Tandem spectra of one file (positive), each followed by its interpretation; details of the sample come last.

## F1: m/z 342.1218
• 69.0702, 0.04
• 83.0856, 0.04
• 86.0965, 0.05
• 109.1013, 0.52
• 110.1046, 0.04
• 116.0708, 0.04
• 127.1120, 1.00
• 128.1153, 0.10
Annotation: Ranked ion formulas (unconfirmed): C12H24NO8S+ (score 0.83, explains 79%). Under C12H24NO8S+: fragment formulas: 127.1120 C8H15O+, 109.1013 C8H13+, 83.0856 C6H11+. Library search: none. Eluted at 142 s.

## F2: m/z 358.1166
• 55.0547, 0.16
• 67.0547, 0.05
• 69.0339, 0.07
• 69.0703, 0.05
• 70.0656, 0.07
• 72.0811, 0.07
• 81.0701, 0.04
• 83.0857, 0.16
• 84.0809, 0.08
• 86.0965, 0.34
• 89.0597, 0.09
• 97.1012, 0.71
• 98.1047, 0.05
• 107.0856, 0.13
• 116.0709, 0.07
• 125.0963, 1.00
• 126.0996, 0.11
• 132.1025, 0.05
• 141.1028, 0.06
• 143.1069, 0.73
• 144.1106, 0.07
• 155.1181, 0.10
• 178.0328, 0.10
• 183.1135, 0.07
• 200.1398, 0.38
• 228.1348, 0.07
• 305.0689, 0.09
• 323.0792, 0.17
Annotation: Precursor loses H2O + NH3 to 323.0792. Fragments with one fitting formula: 155.1181 C8H15N2O+, 143.1069 C8H15O2+, 141.1028 C7H13N2O+, 125.0963 C8H13O+, 116.0709 C5H10NO2+, 107.0856 C8H11+, 97.1012 C7H13+, 89.0597 C4H9O2+, 86.0965 C5H12N+, 84.0809 C5H10N+, 83.0857 C6H11+, 72.0811 C4H10N+, 70.0656 C4H8N+, 69.0339 C4H5O+, 67.0547 C5H7+, 55.0547 C4H7+. Ranked ion formulas (unconfirmed): C15H21ClN3O5+ (score 0.27, explains 90%). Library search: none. Eluted at 147 s.

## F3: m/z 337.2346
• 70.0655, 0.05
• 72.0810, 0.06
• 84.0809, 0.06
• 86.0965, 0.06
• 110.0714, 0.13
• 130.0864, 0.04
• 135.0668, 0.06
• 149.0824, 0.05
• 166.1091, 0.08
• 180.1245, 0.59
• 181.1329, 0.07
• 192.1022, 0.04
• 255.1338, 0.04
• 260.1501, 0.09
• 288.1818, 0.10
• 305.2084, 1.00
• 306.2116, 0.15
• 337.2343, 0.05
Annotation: Precursor loses CH4O to 305.2084. Fragments with one fitting formula: 166.1091 C7H12N5+, 135.0668 C6H7N4+, 110.0714 C5H8N3+, 86.0965 C5H12N+, 84.0809 C5H10N+, 72.0810 C4H10N+, 70.0655 C4H8N+. Ranked ion formulas (unconfirmed): C16H29N6O2+ (score 0.18, explains 88%). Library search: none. Eluted at 147 s.

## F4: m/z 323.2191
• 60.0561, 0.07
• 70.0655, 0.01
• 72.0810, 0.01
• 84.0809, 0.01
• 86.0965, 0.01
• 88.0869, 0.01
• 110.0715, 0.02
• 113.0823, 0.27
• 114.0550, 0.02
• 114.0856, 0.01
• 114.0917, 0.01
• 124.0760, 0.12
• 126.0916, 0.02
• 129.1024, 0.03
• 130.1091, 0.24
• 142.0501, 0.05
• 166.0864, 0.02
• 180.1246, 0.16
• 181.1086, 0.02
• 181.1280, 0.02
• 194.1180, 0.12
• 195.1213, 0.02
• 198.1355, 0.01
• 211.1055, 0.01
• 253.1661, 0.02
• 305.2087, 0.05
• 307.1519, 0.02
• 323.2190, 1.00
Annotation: Precursor loses H2O to 305.2087. Ranked ion formulas (unconfirmed): C15H27N6O2+ (score 0.83, explains 86%). Top candidate: [M+H]+ of C15H26N6O2. Under C15H27N6O2+: peaks explained: 305.2087 C15H25N6O+, 253.1661 C12H21N4O2+, 198.1355 C8H16N5O+, 194.1180 C11H16NO2+, 181.1086 C8H13N4O+, 180.1246 C8H14N5+, 166.0864 C9H12NO2+, 129.1024 C6H13N2O+, 126.0916 C7H12NO+, 124.0760 C7H10NO+, 114.0917 C6H12NO+, 114.0550 C5H8NO2+, 113.0823 C4H9N4+, 110.0715 C5H8N3+, 88.0869 C3H10N3+, 86.0965 C5H12N+, 84.0809 C5H10N+, 72.0810 C4H10N+, 70.0655 C4H8N+. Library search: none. Eluted at 148 s.

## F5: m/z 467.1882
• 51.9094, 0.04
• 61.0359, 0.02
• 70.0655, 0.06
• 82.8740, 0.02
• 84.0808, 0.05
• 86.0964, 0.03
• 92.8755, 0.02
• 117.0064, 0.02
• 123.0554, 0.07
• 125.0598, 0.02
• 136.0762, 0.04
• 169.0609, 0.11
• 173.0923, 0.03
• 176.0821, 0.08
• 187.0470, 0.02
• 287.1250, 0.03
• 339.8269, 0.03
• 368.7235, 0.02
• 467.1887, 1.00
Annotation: Precursor loses C6H12O6 to 287.1250. Fragments with one fitting formula: 173.0923 C7H13N2O3+, 169.0609 C7H9N2O3+, 136.0762 C8H10NO+, 125.0598 C7H9O2+, 123.0554 C6H7N2O+, 86.0964 C5H12N+, 84.0808 C5H10N+, 70.0655 C4H8N+. Ranked ion formulas (unconfirmed): C19H27N6O8+ (score 0.20, explains 63%). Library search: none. Eluted at 149 s.

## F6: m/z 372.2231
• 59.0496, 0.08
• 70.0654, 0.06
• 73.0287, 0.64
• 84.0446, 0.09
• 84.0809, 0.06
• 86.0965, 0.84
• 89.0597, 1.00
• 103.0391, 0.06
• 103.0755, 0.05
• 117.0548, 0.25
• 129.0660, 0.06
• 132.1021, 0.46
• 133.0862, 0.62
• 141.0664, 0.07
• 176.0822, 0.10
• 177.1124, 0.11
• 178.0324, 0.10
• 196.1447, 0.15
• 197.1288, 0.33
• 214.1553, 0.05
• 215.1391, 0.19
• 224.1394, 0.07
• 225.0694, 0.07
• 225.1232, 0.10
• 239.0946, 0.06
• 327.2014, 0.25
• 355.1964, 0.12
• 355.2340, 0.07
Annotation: Tentative composition C15H34NO9+. Estimated probability 0.81. Eluted at 154 s.
Peaks:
- m/z 59.0496 C3H7O+
- m/z 73.0287 C3H5O2+
- m/z 89.0597 C4H9O2+
- m/z 103.0391 C4H7O3+
- m/z 103.0755 C5H11O2+
- m/z 117.0548 C5H9O3+
- m/z 133.0862 C6H13O3+
- m/z 177.1124 C8H17O4+
- m/z 327.2014 C14H31O8+ (CH3NO lost)
- m/z 355.1964 C15H31O9+ (NH3 lost)

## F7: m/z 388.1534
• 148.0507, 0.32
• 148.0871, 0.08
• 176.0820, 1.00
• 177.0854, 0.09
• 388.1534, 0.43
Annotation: [M+H]+ of C19H22ClN5O2; best candidate, uncertain: 4'-hydroxytrazodone, O=c1n(CCCN2CCN(c3ccc(O)c(Cl)c3)CC2)nc2ccccn12. Estimated probability 0.63. Eluted at 154 s.
Peaks:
- m/z 148.0507 C7H6N3O+
- m/z 148.0871 C8H10N3+
- m/z 176.0820 C9H10N3O+
- m/z 388.1534 C19H23ClN5O2+ (precursor)
Candidates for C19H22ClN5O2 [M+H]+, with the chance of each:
- 4'-hydroxytrazodone, O=c1n(CCCN2CCN(c3ccc(O)c(Cl)c3)CC2)nc2ccccn12: 0.63
- O=c1n(CCC[N+]2([O-])CCN(c3cccc(Cl)c3)CC2)nc2ccccn12: 0.04
- something else: 0.33

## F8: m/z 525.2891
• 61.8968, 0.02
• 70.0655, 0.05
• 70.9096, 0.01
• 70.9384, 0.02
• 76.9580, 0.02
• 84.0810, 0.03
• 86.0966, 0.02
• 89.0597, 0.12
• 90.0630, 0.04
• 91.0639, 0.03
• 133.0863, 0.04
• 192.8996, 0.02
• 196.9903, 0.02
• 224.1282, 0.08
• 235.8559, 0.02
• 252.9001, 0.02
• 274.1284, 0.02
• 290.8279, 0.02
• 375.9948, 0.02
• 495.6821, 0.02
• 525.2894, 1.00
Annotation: Fragments with one fitting formula: 133.0863 C6H13O3+, 89.0597 C4H9O2+, 86.0966 C5H12N+, 84.0810 C5H10N+, 70.0655 C4H8N+. No confident formula. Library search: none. Eluted at 161 s.

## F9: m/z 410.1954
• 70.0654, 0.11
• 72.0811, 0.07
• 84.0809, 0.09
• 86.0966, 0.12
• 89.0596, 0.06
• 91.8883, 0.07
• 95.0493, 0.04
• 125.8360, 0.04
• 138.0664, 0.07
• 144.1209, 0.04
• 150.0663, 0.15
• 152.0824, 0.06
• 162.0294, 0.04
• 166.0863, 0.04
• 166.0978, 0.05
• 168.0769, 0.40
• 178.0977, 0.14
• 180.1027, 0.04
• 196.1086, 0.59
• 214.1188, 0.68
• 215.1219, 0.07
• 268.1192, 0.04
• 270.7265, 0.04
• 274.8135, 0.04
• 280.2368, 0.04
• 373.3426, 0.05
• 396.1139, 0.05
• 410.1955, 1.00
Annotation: Fragments with one fitting formula: 168.0769 C7H10N3O2+, 166.0978 C8H12N3O+, 152.0824 C7H10N3O+, 138.0664 C6H8N3O+, 95.0493 C6H7O+, 89.0596 C4H9O2+, 86.0966 C5H12N+, 84.0809 C5H10N+, 72.0811 C4H10N+, 70.0654 C4H8N+. Ranked ion formulas (unconfirmed): C16H32N3O7S+ (score 0.10, explains 84%). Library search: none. Eluted at 162 s.

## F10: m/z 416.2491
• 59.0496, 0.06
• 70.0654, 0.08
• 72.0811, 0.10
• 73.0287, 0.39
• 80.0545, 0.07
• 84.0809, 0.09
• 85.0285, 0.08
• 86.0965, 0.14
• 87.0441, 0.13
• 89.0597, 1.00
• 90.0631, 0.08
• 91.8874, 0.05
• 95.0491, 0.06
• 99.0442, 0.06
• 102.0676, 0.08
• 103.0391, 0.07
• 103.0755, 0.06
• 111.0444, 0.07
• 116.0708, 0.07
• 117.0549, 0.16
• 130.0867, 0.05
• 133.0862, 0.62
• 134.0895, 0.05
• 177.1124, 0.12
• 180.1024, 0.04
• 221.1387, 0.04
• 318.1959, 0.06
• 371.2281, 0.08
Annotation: Ranked ion formulas (unconfirmed): C17H38NO10+ (score 0.54, explains 93%). Under C17H38NO10+: main product ions: 371.2281 C16H35O9+, 221.1387 C10H21O5+, 180.1024 C10H14NO2+, 177.1124 C8H17O4+, 133.0862 C6H13O3+, 117.0549 C5H9O3+, 111.0444 C6H7O2+, 103.0755 C5H11O2+, 103.0391 C4H7O3+, 99.0442 C5H7O2+, 95.0491 C6H7O+, 89.0597 C4H9O2+, 87.0441 C4H7O2+, 85.0285 C4H5O2+, 73.0287 C3H5O2+, 59.0496 C3H7O+. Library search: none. Eluted at 162 s.

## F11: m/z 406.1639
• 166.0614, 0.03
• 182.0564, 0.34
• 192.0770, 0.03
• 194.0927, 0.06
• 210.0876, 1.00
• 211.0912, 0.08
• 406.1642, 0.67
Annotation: Tentative composition C19H25ClN5O3+. Estimated probability 0.57. Eluted at 164 s.
Peaks:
- m/z 182.0564 C7H8N3O3+
- m/z 194.0927 C9H12N3O2+
- m/z 210.0876 C9H12N3O3+
- m/z 406.1642 C19H25ClN5O3+ (precursor)

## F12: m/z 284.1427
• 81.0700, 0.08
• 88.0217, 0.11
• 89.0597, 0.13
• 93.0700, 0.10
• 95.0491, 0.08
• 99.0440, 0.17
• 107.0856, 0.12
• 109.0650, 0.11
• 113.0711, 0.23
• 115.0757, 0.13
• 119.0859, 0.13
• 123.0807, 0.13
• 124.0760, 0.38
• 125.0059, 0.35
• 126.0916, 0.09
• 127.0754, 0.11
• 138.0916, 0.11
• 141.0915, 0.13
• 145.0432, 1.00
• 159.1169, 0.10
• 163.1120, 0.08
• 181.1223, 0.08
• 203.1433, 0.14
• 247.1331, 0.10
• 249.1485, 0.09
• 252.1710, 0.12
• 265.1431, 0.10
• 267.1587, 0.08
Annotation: Tentative composition C13H22N3O2S+. This scan alone may not settle the call. Estimated probability 0.70. Eluted at 171 s.
Peaks:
- m/z 81.0700 C6H9+
- m/z 88.0217 C3H6NS+
- m/z 93.0700 C7H9+
- m/z 95.0491 C6H7O+
- m/z 99.0440 C5H7O2+
- m/z 107.0856 C8H11+
- m/z 109.0650 C7H9O+
- m/z 113.0711 C5H9N2O+
- m/z 115.0757 C6H11O2+
- m/z 119.0859 C9H11+
- m/z 123.0807 C8H11O+
- m/z 124.0760 C7H10NO+
- m/z 125.0059 C6H5OS+
- m/z 126.0916 C7H12NO+
- m/z 127.0754 C7H11O2+
- m/z 138.0916 C8H12NO+
- m/z 141.0915 C8H13O2+
- m/z 145.0432 C5H9N2OS+
- m/z 159.1169 C12H15+
- m/z 163.1120 C11H15O+
- m/z 181.1223 C11H17O2+
- m/z 252.1710 C13H22N3O2+ (S lost)

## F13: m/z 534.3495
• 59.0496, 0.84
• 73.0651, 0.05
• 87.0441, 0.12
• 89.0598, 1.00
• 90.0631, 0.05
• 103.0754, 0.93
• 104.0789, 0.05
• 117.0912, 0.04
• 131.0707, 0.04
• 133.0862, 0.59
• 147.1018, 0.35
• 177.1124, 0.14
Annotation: [M+NH4]+ of C23H48O12, probably COCCOCCOCCOCCOCCOCCOCCOCCOCCOCCOCCO. Estimated probability 0.72. Eluted at 172 s.
Peaks:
- m/z 59.0496 C3H7O+
- m/z 73.0651 C4H9O+
- m/z 87.0441 C4H7O2+
- m/z 89.0598 C4H9O2+
- m/z 103.0754 C5H11O2+ from *CCOCCOC
- m/z 133.0862 C6H13O3+
- m/z 147.1018 C7H15O3+ from *CCOCCOCCOC
- m/z 177.1124 C8H17O4+
Candidates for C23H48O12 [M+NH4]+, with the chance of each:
- COCCOCCOCCOCCOCCOCCOCCOCCOCCOCCOCCO: 0.72
- something else: 0.28

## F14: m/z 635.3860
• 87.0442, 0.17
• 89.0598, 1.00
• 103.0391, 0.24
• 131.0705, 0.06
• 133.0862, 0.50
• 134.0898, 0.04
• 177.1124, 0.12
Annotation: [M+H]+ of C28H58O15, probably HO-PEG14-OH, OCCOCCOCCOCCOCCOCCOCCOCCOCCOCCOCCOCCOCCOCCO. Estimated probability 0.80. Eluted at 172 s.
Peaks:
- m/z 87.0442 C4H7O2+
- m/z 89.0598 C4H9O2+ from *CCOCCO
- m/z 103.0391 C4H7O3+
- m/z 131.0705 C6H11O3+
- m/z 133.0862 C6H13O3+ from *CCOCCOCCO
- m/z 177.1124 C8H17O4+ from *CCOCCOCCOCCO
Candidates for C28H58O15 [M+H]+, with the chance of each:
- HO-PEG14-OH, OCCOCCOCCOCCOCCOCCOCCOCCOCCOCCOCCOCCOCCOCCO: 0.80
- something else: 0.20

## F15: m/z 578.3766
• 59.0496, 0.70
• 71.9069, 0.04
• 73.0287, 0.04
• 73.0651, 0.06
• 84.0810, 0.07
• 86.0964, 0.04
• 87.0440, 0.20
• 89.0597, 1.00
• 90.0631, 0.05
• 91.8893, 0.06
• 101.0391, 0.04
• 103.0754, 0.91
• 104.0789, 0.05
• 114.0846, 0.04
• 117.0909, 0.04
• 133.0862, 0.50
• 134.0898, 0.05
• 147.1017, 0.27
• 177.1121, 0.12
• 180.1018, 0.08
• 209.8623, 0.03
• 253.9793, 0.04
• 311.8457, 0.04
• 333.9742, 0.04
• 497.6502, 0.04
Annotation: [M+NH4]+ of C25H52O13, probably COCCOCCOCCOCCOCCOCCOCCOCCOCCOCCOCCOCCO. Estimated probability 0.72. Eluted at 178 s.
Peaks:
- m/z 59.0496 C3H7O+
- m/z 73.0651 C4H9O+
- m/z 87.0440 C4H7O2+
- m/z 89.0597 C4H9O2+
- m/z 103.0754 C5H11O2+ from *CCOCCOC
- m/z 133.0862 C6H13O3+
- m/z 147.1017 C7H15O3+ from *CCOCCOCCOC
- m/z 177.1121 C8H17O4+
- m/z 180.1018 C10H14NO2+
Candidates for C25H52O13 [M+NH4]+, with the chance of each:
- COCCOCCOCCOCCOCCOCCOCCOCCOCCOCCOCCOCCO: 0.72
- something else: 0.28

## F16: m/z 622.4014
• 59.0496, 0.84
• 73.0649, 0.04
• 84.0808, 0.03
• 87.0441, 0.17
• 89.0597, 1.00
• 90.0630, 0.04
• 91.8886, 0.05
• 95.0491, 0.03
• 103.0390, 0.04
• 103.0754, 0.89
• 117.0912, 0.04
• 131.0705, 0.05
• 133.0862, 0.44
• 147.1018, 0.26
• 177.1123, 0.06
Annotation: [M+NH4]+ of C27H56O14; best candidate, uncertain: COCCOCCOCCOCCOCCOCCOCCOCCOCCOCCOCCOCCOCCO. Class: Organooxygen compounds. Estimated probability 0.65. Eluted at 180 s.
Peaks:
- m/z 59.0496 C3H7O+
- m/z 87.0441 C4H7O2+
- m/z 89.0597 C4H9O2+
- m/z 103.0754 C5H11O2+
- m/z 131.0705 C6H11O3+
- m/z 133.0862 C6H13O3+
- m/z 147.1018 C7H15O3+
- m/z 177.1123 C8H17O4+
Candidates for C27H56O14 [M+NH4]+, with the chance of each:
- COCCOCCOCCOCCOCCOCCOCCOCCOCCOCCOCCOCCOCCO: 0.65
- something else: 0.35

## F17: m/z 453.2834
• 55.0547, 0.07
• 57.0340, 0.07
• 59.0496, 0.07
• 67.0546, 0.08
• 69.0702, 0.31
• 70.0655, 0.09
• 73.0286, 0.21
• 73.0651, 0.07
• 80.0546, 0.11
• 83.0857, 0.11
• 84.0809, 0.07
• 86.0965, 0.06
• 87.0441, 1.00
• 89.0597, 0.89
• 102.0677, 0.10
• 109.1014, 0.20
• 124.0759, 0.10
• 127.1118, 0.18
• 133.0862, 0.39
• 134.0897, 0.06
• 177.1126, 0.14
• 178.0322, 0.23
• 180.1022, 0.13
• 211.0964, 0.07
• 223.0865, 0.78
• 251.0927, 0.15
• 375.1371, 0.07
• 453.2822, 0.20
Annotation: Fragments with one fitting formula: 133.0862 C6H13O3+, 127.1118 C8H15O+, 124.0759 C7H10NO+, 109.1014 C8H13+, 89.0597 C4H9O2+, 87.0441 C4H7O2+, 86.0965 C5H12N+, 84.0809 C5H10N+, 83.0857 C6H11+, 73.0651 C4H9O+, 73.0286 C3H5O2+, 70.0655 C4H8N+, 69.0702 C5H9+, 67.0546 C5H7+, 59.0496 C3H7O+, 57.0340 C3H5O+, 55.0547 C4H7+. No confident formula. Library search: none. Eluted at 181 s.

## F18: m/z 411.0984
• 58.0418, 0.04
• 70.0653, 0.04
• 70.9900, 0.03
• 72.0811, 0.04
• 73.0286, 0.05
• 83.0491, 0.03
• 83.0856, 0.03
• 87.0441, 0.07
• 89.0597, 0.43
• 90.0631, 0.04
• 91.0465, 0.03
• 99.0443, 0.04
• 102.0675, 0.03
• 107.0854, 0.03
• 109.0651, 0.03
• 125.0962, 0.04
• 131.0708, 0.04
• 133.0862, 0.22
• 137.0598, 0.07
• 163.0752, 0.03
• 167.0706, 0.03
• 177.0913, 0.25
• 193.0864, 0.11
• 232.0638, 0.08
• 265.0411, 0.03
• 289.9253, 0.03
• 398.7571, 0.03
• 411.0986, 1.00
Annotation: Fragments with one fitting formula: 167.0706 C9H11O3+, 137.0598 C8H9O2+, 133.0862 C6H13O3+, 131.0708 C6H11O3+, 125.0962 C8H13O+, 109.0651 C7H9O+, 107.0854 C8H11+, 99.0443 C5H7O2+, 89.0597 C4H9O2+, 87.0441 C4H7O2+, 83.0856 C6H11+, 83.0491 C5H7O+, 73.0286 C3H5O2+, 72.0811 C4H10N+, 70.0653 C4H8N+. Ranked ion formulas (unconfirmed): C24H15N2O5+ (score 0.12, explains 90%). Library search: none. Eluted at 184 s.

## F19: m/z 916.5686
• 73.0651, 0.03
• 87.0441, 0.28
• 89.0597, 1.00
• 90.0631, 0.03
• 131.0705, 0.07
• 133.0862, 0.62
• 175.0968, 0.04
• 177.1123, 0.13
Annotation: [M+NH4]+ of C40H82O21, probably OCCOCCOCCOCCOCCOCCOCCOCCOCCOCCOCCOCCOCCOCCOCCOCCOCCOCCOCCOCCO. Estimated probability 0.77. Eluted at 186 s.
Peaks:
- m/z 87.0441 C4H7O2+
- m/z 89.0597 C4H9O2+ from *CCOCCO
- m/z 131.0705 C6H11O3+
- m/z 133.0862 C6H13O3+ from *CCOCCOCCO
- m/z 177.1123 C8H17O4+ from *CCOCCOCCOCCO
Candidates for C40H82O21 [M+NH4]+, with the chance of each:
- OCCOCCOCCOCCOCCOCCOCCOCCOCCOCCOCCOCCOCCOCCOCCOCCOCCOCCOCCOCCO: 0.77
- something else: 0.23
